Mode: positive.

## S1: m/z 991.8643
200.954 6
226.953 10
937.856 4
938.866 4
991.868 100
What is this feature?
Likely siloxane background ion. A better scan would help confirm this. Confidence 0.93. Retention time: 14.3 min.

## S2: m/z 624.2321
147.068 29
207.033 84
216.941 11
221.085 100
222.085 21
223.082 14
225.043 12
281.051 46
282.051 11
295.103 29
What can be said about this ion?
Likely siloxane background ion. Confidence 0.95. Retention time: 15.3 min.

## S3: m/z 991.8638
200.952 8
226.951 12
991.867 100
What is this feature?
Likely siloxane background ion. A better scan would help confirm this. Confidence 0.93. Retention time: 13.7 min.

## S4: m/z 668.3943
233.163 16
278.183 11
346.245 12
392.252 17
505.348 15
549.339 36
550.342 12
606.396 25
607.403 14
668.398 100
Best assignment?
No formula scored well. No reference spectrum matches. Retention time: 11.1 min.

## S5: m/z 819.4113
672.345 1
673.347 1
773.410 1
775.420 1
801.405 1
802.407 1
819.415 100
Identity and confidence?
Mass differences fit H2O to 801.405, CH2O2 to 773.410. Assigned ions: 801.405 C41H62NaO14+, 775.420 C40H64NaO13+, 773.410 C40H62NaO13+. Ion formula probably C41H64NaO15+. Confidence 0.65. Retention time: 11.7 min.

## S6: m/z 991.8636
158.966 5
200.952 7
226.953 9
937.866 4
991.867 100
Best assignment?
Likely siloxane background ion. A better scan would help confirm this. Confidence 0.93. Retention time: 13.8 min.

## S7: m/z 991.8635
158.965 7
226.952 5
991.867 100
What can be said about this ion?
Likely siloxane background ion. A better scan would help confirm this. Confidence 0.93. Retention time: 14.8 min.

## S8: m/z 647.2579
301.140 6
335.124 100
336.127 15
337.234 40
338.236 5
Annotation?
Ion formula probably C38H40NaO8+. A better scan would help confirm this. Confidence 0.74. Retention time: 10.8 min.

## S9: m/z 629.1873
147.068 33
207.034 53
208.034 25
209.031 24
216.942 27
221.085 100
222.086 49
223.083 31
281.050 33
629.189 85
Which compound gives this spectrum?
Likely siloxane background ion. Confidence 0.95. Retention time: 15.3 min.

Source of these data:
Sample origin: Streptomyces
Acquired on: Bruker maXis ESI Quadrupole TOF
Study design: Extracts of many Streptomyces strains, mostly insect-associated, were profiled by untargeted LC-MS metabolomics to compare chemical diversity. Each run is a different strain grown on agar, so the design is a strain survey without defined replicate groups.
Sample metadata: extract: methanol, solid phase extraction; medium: YPM agar; material: agar culture extract
